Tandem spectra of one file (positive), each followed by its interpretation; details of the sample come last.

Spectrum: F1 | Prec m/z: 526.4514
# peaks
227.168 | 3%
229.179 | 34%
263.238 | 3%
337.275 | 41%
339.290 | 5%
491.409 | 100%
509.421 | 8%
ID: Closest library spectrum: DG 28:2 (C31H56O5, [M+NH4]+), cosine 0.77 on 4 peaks; too weak to name it. Tentative formulas, best first: C31H60NO5+ (94% of fragment height). Top candidate: [M+NH4]+ of C31H56O5. Under C31H60NO5+: main product ions: 509.421 C31H57O5+, 491.409 C31H55O4+, 339.290 C21H39O3+, 337.275 C21H37O3+, 229.179 C13H25O3+. Eluted at 348 s.

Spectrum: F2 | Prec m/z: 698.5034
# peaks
119.086 | 16% = C9H11+
547.400 | 4%
681.474 | 100% = C42H65O7+ loss of NH3
698.500 | 54% = C42H68NO7+ precursor
ID: Best ion formula, uncertain: C42H68NO7+. Eluted at 371 s.
Structure candidates for C42H64O7 [M+NH4]+, most likely first: CCCCCCCCCCCCCCCCCC(=O)OCC(O)C1OC(c2ccc(C)c(C)c2)OC2COC(c3ccc(C)c(C)c3)OC21 (0.14); other (0.86)

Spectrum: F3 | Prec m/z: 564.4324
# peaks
89.064 | 3%
102.984 | 4%
120.994 | 24%
193.018 | 15% = C6H9O5S+
211.026 | 9%
289.185 | 19% = C15H29O3S+
351.266 | 6%
361.201 | 4%
379.193 | 4%
379.213 | 18% = C18H35O6S+
379.242 | 8%
547.405 | 100% = C30H59O6S+ loss of NH3
564.431 | 92% = C30H62NO6S+ precursor
ID: Tentatively Propanoic acid, 3,3'-sulfonylbis-, didodecyl ester, CCCCCCCCCCCCOC(=O)CCS(=O)(=O)CCC(=O)OCCCCCCCCCCCC or a related isomer (C30H58O6S, [M+NH4]+). Eluted at 352 s.
Structure candidates for C30H58O6S [M+NH4]+, most likely first: Propanoic acid, 3,3'-sulfonylbis-, didodecyl ester, CCCCCCCCCCCCOC(=O)CCS(=O)(=O)CCC(=O)OCCCCCCCCCCCC (0.60); other (0.40)

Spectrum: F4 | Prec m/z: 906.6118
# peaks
629.552 | 100% = C41H73O4+
806.569 | 7% = C46H81NO8P+
889.583 | 17% = C47H86O13P+ loss of NH3
906.602 | 32% = C47H89NO13P+ precursor
ID: A weak lead: PI 38:3, C47H85O13P, [M+NH4]+. Eluted at 370 s.

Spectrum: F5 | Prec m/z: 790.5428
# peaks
184.074 | 91% = C5H15NO4P+
550.330 | 4%
649.522 | 100% = C43H69O4+
788.053 | 4%
ID: Best ion formula, uncertain: C45H77NO8P+. Class: Glycerophospholipids. Eluted at 389 s.

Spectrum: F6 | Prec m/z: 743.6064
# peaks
184.074 | 28% = C5H15NO4P+
600.511 | 1%
601.517 | 2%
602.520 | 12%
743.607 | 100% = C42H84N2O6P+ precursor
ID: Likely the lipid SM 37:2;O2 (C42H83N2O6P, [M+H]+). A better scan would help confirm this. Eluted at 389 s.

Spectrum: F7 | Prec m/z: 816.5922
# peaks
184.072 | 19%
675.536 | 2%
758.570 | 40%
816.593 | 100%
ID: Best ion formula, uncertain: C48H83NO7P+. A better scan would help confirm this. Eluted at 394 s.

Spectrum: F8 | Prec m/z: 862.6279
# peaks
264.268 | 21% = C18H34N+
502.498 | 13% = C34H64NO+
520.508 | 89% = C34H66NO2+
538.517 | 18% = C34H68NO3+
682.563 | 5% = C40H76NO7+
844.616 | 100% = C46H86NO12+ loss of H2O
862.626 | 97% = C46H88NO13+ precursor
ID: A weak lead: Hex2Cer 34:1;O2, C46H87NO13, [M+H]+. Eluted at 354 s.

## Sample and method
Organism: Homo sapiens
Study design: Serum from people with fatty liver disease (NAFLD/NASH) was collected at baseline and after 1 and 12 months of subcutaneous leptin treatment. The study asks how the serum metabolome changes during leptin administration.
Time: baseline
Method: positive mode QTOF
Material: serum
Treatment: subcutaneous leptin
Clinical group: fatty liver disease (NAFLD)
Dataset: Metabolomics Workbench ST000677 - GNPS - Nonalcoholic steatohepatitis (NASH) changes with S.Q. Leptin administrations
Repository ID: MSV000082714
